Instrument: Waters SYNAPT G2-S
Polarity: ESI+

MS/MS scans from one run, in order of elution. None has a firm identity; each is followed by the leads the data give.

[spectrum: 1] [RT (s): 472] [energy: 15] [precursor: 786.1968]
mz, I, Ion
121.028, 6, C7H5O2+
149.024, 53, 
150.025, 4, 
184.072, 3, 
193.049, 100, 
194.053, 5, 
219.067, 2, 
341.068, 4, 
385.088, 8, 
386.758, 4, 
769.155, 8, 
769.175, 52, C40H33O16+
770.176, 27, 
771.170, 9, 
Interpretation: [M+NH4]+ of C40H32O16; best candidate, uncertain: O=C1OCCOC(=O)c2ccc(cc2)C(=O)OCCOC(=O)c2ccc(cc2)C(=O)OCCOC(=O)c2ccc(cc2)C(=O)OCCOC(=O)c2ccc1cc2. Confidence 0.52.
Ranked candidates for C40H32O16 [M+NH4]+: O=C1OCCOC(=O)c2ccc(cc2)C(=O)OCCOC(=O)c2ccc(cc2)C(=O)OCCOC(=O)c2ccc(cc2)C(=O)OCCOC(=O)c2ccc1cc2, p=0.52 | none of these, p=0.48

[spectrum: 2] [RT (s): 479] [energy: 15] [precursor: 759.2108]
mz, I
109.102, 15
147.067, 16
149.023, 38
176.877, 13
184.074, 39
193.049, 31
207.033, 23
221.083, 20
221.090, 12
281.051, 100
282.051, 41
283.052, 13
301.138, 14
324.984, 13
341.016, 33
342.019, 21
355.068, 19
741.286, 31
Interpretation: Fragments with one fitting formula: 147.067 C7H7N4+, 109.102 C8H13+. The spectrum may be mixed.

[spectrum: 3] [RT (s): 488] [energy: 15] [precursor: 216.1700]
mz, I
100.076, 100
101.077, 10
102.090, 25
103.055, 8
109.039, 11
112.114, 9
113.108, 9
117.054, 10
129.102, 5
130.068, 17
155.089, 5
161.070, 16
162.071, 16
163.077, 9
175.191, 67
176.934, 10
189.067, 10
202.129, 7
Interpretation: Fragments with one fitting formula: 129.102 C6H13N2O+, 100.076 C5H10NO+.

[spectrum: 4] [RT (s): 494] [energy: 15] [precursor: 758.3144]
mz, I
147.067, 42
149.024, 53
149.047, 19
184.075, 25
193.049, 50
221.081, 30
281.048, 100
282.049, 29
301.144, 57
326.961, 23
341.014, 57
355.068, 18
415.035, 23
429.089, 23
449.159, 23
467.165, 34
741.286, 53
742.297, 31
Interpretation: Fragments with one fitting formula: 147.067 C7H7N4+. Formula candidates: C29H49N7NaO15+, score 0.15. The spectrum may be mixed.

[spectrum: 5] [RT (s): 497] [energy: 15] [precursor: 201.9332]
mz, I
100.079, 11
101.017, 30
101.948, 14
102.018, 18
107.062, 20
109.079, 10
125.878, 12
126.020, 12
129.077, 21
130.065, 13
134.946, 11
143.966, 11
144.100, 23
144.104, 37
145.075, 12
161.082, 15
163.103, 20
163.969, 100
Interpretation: Unassigned.

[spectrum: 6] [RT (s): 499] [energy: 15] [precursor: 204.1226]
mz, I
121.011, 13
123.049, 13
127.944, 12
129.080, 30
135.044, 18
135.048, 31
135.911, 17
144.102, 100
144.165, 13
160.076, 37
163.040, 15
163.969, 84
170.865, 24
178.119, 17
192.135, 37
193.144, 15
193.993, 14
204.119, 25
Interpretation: Ion formula probably C9H18NO4+. A better scan would help confirm this. Some main peaks are unassigned, so the spectrum may be mixed.

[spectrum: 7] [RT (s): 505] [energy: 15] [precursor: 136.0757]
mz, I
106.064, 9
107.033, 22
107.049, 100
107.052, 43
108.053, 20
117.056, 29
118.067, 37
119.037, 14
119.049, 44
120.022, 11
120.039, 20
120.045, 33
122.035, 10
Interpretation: Precursor loses H2O to 118.067. Fragments with one fitting formula: 107.049 C7H7O+.

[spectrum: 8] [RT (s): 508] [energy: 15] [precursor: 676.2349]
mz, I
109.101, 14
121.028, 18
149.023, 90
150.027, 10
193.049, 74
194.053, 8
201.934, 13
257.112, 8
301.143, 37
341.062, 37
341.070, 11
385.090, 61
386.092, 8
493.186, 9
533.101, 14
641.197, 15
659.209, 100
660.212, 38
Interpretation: Fragments with one fitting formula: 109.101 C8H13+.

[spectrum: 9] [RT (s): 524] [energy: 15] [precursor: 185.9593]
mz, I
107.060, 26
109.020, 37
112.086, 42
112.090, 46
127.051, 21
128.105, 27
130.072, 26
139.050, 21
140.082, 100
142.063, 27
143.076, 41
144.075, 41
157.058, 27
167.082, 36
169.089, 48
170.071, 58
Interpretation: Not annotated. The spectrum may be mixed.

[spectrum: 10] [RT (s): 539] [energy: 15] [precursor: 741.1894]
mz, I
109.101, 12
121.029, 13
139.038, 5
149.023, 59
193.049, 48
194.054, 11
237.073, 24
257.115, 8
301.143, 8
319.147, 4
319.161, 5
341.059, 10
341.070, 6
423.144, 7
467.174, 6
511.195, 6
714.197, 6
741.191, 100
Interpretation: Fragments with one fitting formula: 109.101 C8H13+.

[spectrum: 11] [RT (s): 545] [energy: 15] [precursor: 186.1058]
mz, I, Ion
100.022, 12, C4H6NS+
127.033, 100, C5H7N2S+
128.036, 5, 
129.029, 5, 
186.106, 10, C8H16N3S+ (precursor)
Interpretation: Ion formula probably C8H16N3S+. Confidence 0.81.

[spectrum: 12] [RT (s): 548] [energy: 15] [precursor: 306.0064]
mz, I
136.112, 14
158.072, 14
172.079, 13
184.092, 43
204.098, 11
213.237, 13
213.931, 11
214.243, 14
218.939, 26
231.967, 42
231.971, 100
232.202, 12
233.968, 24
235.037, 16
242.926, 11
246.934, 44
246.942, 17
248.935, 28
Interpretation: Precursor loses C3H9N to 246.934.

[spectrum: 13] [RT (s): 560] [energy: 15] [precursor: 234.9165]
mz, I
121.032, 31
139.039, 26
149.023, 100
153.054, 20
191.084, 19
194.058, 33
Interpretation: Unassigned.

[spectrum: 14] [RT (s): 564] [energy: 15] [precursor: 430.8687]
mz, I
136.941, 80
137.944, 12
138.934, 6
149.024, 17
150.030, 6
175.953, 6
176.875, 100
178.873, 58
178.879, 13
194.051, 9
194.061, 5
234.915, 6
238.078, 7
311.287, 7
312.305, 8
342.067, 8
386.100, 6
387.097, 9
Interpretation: Reads as inorganic or metal-containing ion. A better scan would help confirm this. Confidence 0.78.

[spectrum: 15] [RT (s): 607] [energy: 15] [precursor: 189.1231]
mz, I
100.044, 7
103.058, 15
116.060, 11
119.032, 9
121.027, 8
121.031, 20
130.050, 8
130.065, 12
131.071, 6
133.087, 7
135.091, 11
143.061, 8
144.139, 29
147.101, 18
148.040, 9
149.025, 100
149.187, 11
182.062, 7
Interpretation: Precursor loses 3 H2O to 135.091. Fragments with one fitting formula: 130.050 C5H8NO3+.

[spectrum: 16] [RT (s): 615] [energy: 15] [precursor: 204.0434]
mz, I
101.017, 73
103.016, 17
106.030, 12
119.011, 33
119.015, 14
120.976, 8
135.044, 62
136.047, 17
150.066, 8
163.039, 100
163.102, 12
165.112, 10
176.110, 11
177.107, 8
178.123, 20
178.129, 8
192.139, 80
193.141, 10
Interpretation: Not annotated.

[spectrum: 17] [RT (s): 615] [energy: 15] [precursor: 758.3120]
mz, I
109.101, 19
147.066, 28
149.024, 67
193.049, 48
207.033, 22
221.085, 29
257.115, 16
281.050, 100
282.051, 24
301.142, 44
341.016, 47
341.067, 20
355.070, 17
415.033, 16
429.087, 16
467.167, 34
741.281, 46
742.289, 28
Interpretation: Fragments with one fitting formula: 147.066 C6H11O4+, 109.101 C8H13+.

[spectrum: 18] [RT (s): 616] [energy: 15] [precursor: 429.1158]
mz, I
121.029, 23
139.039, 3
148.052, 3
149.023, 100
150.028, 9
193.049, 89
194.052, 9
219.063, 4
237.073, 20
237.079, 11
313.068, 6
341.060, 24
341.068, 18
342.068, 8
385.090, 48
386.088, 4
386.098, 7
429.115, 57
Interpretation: Unassigned.

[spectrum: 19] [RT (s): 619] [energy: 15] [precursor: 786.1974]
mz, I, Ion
136.062, 100, 
137.065, 8, 
149.023, 43, 
193.049, 91, 
194.054, 9, 
243.087, 12, C11H15O6+
250.093, 7, 
341.063, 6, 
341.123, 12, C16H21O8+
348.068, 48, C13H16O11+•
359.133, 13, C16H23O9+
385.091, 6, C20H17O8+
396.093, 16, C17H18NO10+
421.088, 16, 
439.099, 82, 
440.103, 19, 
769.171, 81, 
770.173, 31, 
Interpretation: Ion formula probably C40H36NO16+. Confidence 0.56.

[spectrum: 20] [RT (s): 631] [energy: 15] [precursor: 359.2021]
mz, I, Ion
112.084, 11, 
112.087, 21, C5H10N3+
114.066, 28, C4H8N3O+
115.086, 28, C5H11N2O+
116.071, 44, C5H10NO2+
126.026, 26, 
127.033, 36, 
130.099, 21, 
158.092, 91, C6H12N3O2+
175.115, 18, 
175.119, 46, C6H15N4O2+
185.095, 9, 
185.100, 12, 
186.100, 11, 
186.106, 12, 
187.105, 9, 
229.128, 13, 
359.202, 100, C14H27N6O5+ (precursor)
Interpretation: Ion C14H27N6O5+, likely [M+H]+ of C14H26N6O5; structure open. Confidence 0.82.

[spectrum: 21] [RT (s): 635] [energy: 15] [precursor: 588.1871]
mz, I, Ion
115.021, 6, C5H7OS+
122.072, 81, C6H8N3+
123.079, 12, C6H9N3+•
139.098, 8, C6H11N4+
149.081, 8, C6H13O4+
162.021, 7, 
167.091, 10, C6H15O5+
179.048, 6, 
253.110, 7, C10H21O5S+
283.120, 9, 
288.064, 16, 
300.110, 14, 
315.093, 44, 
316.096, 8, 
459.146, 100, C20H23N6O5S+
460.148, 27, 
461.142, 7, 
588.188, 73, C22H34N7O8S2+ (precursor)
Interpretation: Ion C22H34N7O8S2+, likely [M+H]+ of C22H33N7O8S2; structure open. Confidence 0.87.
Ranked candidates for C22H33N7O8S2 [M+H]+: CC(=C(CCO)SSCC(NC(=O)CCC(N)C(=O)O)C(=O)NCC(=O)O)N(C=O)Cc1cnc(C)nc1N (in silico), p=0.15 | none of these, p=0.85

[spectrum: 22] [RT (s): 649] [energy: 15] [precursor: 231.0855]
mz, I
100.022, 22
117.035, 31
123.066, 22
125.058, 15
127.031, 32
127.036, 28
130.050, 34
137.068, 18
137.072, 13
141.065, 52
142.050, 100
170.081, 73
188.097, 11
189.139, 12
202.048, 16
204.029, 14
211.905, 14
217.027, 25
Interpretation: Fragments with one fitting formula: 170.081 C8H12NO3+, 123.066 C5H7N4+.

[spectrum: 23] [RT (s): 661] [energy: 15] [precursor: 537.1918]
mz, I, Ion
104.107, 20, C5H14NO+
128.954, 100, 
144.927, 3, 
186.911, 2, 
221.018, 61, 
222.024, 2, 
234.916, 3, 
280.091, 40, 
281.095, 2, 
292.876, 2, 
292.960, 3, 
373.969, 2, 
373.979, 5, 
Interpretation: Tentatively Glycero-3-phosphocholine, C[N+](C)(C)CCOP(=O)([O-])OCC(O)CO or a related isomer (C8H20NO6P, [2M+Na]+). This ion alone may not settle the call. Confidence 0.56.

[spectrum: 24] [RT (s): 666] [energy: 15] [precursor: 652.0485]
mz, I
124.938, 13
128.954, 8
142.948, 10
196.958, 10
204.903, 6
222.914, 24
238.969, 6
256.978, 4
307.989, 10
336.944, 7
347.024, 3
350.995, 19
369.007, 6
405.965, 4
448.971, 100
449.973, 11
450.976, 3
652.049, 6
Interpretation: Reads as inorganic or metal-containing ion. Confidence 0.80.

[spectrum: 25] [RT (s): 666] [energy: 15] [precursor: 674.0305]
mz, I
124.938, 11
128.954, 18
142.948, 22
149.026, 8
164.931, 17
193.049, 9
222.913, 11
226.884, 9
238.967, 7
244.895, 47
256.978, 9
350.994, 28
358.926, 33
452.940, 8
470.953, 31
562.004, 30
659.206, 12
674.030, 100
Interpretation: Reads as inorganic or metal-containing ion. Confidence 0.80.
